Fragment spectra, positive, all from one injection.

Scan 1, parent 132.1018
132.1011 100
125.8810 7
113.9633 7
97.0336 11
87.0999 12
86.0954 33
Ion formula C6H14NO2+; adduct and structure open. A better scan would help confirm this. It comes off at 4.3 min.

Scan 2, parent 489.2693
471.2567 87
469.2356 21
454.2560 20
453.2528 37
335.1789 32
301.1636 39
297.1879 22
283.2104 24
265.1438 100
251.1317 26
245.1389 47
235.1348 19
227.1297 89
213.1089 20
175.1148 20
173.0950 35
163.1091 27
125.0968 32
Tentative composition C24H41O10+. A better scan would help confirm this. It comes off at 4.4 min.

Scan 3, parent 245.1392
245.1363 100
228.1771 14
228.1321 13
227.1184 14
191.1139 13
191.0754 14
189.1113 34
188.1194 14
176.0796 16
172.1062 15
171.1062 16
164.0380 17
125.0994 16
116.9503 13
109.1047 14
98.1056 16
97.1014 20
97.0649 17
By mass alone: 97.1014 C7H13+. It comes off at 4.4 min.

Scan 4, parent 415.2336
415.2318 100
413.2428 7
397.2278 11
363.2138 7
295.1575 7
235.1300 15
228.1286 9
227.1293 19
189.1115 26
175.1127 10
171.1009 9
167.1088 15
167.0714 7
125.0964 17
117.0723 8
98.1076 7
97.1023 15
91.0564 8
By mass alone: 125.0964 C8H13O+. It comes off at 4.4 min.

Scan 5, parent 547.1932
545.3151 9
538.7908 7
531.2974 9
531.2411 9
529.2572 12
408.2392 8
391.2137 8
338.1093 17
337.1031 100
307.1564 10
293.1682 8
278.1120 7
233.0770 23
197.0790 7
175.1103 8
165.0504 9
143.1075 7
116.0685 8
By mass alone: 143.1075 C8H15O2+. It comes off at 4.4 min.

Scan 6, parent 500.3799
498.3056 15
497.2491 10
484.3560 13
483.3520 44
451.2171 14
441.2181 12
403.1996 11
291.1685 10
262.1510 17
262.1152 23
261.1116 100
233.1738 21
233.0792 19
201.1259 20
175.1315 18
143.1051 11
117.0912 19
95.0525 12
Mass differences fit NH3 to 483.3520. It comes off at 4.5 min.

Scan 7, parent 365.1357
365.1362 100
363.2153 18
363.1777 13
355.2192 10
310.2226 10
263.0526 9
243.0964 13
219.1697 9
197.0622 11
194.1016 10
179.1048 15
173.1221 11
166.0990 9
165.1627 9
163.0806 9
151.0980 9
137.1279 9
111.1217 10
Tentative composition C20H22NaO5+. Another ion of the same compound would help confirm this. It comes off at 4.5 min.

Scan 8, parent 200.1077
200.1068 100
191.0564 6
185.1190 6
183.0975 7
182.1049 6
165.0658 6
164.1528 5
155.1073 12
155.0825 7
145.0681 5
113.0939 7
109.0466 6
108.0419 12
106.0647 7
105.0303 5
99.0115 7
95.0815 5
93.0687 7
Tentative composition C13H14NO+. A better scan would help confirm this. It comes off at 4.6 min.

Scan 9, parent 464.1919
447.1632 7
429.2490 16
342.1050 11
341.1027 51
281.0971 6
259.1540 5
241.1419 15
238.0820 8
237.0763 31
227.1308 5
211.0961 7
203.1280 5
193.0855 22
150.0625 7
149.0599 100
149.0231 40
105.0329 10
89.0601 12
C23H30NO9+; most likely C23H26O9 as [M+NH4]+. No structure assigned. Likely class: Benzene and substituted derivatives. A better scan would help confirm this. (p = 0.90). It comes off at 4.7 min.
Peak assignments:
m/z 89.0601 C4H9O2+
m/z 105.0329 C7H5O+
m/z 149.0231 C8H5O3+
m/z 149.0599 C9H9O2+
m/z 193.0855 C11H13O3+
m/z 203.1280 C10H19O4+
m/z 211.0961 C11H15O4+
m/z 237.0763 C12H13O5+
m/z 241.1419 C13H21O4+
m/z 259.1540 C13H23O5+
m/z 447.1632 C23H27O9+ (loss of NH3)
Chance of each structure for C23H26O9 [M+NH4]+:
20% O=C(OCCOCCOC(=O)c1ccccc1C(=O)OCCOCCO)c1ccccc1 (in silico)
80% none of these

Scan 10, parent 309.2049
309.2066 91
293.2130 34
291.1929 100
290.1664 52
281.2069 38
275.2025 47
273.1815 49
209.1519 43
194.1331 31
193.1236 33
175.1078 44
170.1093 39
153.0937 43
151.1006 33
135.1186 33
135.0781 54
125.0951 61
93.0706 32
Tentative composition C18H29O4+. A better scan would help confirm this. Some main peaks are unassigned, so the spectrum may be mixed. It comes off at 4.7 min.

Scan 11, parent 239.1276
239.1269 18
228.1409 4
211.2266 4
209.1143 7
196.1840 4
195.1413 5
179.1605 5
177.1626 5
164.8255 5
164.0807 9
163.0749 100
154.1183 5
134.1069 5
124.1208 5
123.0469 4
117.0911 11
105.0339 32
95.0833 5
C13H19O4+; most likely C13H18O4 as [M+H]+. No structure assigned. A better scan would help confirm this. (p = 0.86). It comes off at 4.7 min.
Peak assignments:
m/z 105.0339 C7H5O+
m/z 117.0911 C6H13O2+
m/z 163.0749 C10H11O2+ (loss of C3H8O2)
m/z 239.1269 precursor
Chance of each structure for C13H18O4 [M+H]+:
35% 1-(2-hydroxypropoxy)propan-2-yl benzoate, CC(O)COCC(C)OC(=O)c1ccccc1
7% 1-(1-hydroxypropan-2-yloxy)propan-2-yl benzoate, CC(CO)OCC(C)OC(=O)c1ccccc1
58% none of these

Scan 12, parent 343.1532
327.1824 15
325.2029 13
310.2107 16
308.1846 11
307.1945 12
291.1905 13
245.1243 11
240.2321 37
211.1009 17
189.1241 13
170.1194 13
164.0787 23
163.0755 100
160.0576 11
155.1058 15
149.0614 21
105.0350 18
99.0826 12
Ion formula C20H23O5+; adduct and structure open. A better scan would help confirm this. Some main peaks are unassigned, so the spectrum may be mixed. It comes off at 4.7 min.

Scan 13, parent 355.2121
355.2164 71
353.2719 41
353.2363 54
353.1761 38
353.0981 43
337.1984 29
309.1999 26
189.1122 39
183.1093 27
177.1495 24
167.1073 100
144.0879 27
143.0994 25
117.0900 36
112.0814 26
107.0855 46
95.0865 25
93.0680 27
By mass alone: 107.0855 C8H11+, 95.0865 C7H11+. It comes off at 4.8 min.

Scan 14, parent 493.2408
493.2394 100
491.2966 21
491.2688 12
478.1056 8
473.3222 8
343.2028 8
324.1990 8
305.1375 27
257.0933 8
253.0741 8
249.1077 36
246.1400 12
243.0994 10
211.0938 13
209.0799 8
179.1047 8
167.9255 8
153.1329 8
Unassigned. It comes off at 4.8 min.

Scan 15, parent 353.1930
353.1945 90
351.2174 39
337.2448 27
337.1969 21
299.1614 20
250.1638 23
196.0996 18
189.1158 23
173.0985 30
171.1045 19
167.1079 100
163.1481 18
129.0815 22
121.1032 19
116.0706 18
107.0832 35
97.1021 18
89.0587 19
Tentative composition C17H30NaO6+. Another ion of the same compound would help confirm this. It comes off at 4.8 min.

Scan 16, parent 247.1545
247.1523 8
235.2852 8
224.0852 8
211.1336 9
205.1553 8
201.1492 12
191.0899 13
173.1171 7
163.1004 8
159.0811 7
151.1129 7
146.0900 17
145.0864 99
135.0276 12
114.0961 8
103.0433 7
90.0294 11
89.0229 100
Tentative composition C12H23O5+. A better scan would help confirm this. (p = 0.82). It comes off at 4.8 min.
Peak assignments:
m/z 89.0229 C3H5O3+
m/z 145.0864 C7H13O3+
m/z 159.0811 C11H11O+ (loss of CH12O4)
m/z 173.1171 C9H17O3+ (loss of C3H6O2)
m/z 201.1492 C11H21O3+ (loss of CH2O2)
m/z 211.1336 C12H19O3+ (loss of 2 H2O)
m/z 247.1523 precursor
Chance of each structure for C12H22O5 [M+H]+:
9% butyl 2-(2-butoxy-2-oxoethoxy)acetate, CCCCOC(=O)COCC(=O)OCCCC
7% dibutyl (s)-malate, CCCCOC(=O)CC(O)C(=O)OCCCC
84% none of these

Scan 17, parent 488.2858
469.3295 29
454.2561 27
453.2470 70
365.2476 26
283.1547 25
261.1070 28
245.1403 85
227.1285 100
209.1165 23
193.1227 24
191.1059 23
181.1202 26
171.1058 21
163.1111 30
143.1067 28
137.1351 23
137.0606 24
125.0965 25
Mass differences fit H2O + NH3 to 453.2470. By mass alone: 137.0606 C8H9O2+, 125.0965 C8H13O+. It comes off at 4.8 min.

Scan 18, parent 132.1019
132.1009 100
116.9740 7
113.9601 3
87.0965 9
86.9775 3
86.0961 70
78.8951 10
Tentatively Leucine, CC(C)CC(N)C(=O)O or a related isomer (C6H13NO2, [M+H]+). Likely class: Carboxylic acids and derivatives. (p = 0.60). It comes off at 5.0 min.
Peak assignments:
m/z 86.0961 C5H12N+ (loss of CH2O2)
m/z 132.1009 precursor
Chance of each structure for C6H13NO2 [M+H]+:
60% Leucine, CC(C)CC(N)C(=O)O
7% Isoleucine, CCC(C)C(N)C(=O)O
33% none of these

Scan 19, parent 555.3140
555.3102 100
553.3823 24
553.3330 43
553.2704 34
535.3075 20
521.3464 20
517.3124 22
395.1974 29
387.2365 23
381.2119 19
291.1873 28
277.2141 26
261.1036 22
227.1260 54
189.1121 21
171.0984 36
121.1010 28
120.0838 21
Tentative composition C27H48NaO10+. Another ion of the same compound would help confirm this. It comes off at 5.0 min.

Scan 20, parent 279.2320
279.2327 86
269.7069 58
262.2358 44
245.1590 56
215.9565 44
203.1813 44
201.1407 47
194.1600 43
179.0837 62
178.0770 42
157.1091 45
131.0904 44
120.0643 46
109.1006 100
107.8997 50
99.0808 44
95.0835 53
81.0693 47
Ion formula C18H31O2+; adduct and structure open. Some main peaks are unassigned, so the spectrum may be mixed. It comes off at 5.1 min.

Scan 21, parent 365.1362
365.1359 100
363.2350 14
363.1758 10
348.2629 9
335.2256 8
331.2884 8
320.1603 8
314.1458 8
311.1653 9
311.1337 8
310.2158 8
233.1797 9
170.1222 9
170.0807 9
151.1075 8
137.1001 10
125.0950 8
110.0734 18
Tentative composition C20H22NaO5+. Another ion of the same compound would help confirm this. It comes off at 5.1 min.

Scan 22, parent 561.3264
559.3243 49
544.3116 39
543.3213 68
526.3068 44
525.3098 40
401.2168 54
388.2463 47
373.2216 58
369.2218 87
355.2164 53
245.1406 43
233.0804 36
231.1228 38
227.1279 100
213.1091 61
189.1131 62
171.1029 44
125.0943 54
Tentative composition C28H49O11+. A better scan would help confirm this. It comes off at 5.1 min.

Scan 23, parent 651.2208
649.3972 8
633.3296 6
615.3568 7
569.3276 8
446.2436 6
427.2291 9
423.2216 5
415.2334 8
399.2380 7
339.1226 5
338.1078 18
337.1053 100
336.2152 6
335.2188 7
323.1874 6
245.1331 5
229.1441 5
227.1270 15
Tentative composition C36H36NaO10+. (p = 0.63). It comes off at 5.1 min.
Peak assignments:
m/z 227.1270 C12H19O4+
m/z 229.1441 C12H21O4+
m/z 245.1331 C19H17+
m/z 323.1874 C18H27O5+
m/z 339.1226 C20H19O5+
m/z 427.2291 C29H31O3+

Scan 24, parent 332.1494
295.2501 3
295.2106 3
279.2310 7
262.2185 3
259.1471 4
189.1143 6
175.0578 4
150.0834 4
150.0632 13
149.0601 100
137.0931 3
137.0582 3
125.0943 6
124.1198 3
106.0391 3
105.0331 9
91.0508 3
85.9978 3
Tentative composition C18H22NO5+. (p = 0.84). It comes off at 5.1 min.
Peak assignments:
m/z 105.0331 C7H5O+
m/z 149.0601 C9H9O2+

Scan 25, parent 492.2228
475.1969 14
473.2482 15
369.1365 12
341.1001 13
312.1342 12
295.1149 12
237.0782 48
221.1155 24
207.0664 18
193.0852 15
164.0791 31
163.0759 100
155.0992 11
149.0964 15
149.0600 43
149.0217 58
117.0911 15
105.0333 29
Tentative composition C25H34NO9+. A better scan would help confirm this. (p = 0.86). It comes off at 5.2 min.
Peak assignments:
m/z 105.0333 C7H5O+
m/z 117.0911 C6H13O2+
m/z 149.0600 C9H9O2+
m/z 149.0964 C10H13O+
m/z 163.0759 C10H11O2+
m/z 193.0852 C11H13O3+
m/z 207.0664 C11H11O4+
m/z 237.0782 C15H11NO2+•
m/z 312.1342 C19H20O4+•
m/z 475.1969 C25H31O9+ (loss of NH3)

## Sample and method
Sample origin: Homo sapiens
Instrument: maXis
Preparation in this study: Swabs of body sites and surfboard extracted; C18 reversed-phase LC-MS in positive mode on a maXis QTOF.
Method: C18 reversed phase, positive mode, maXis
Material: skin swab: Naval
Dataset: Surferbiome Ireland
Keywords: surfer, american gut
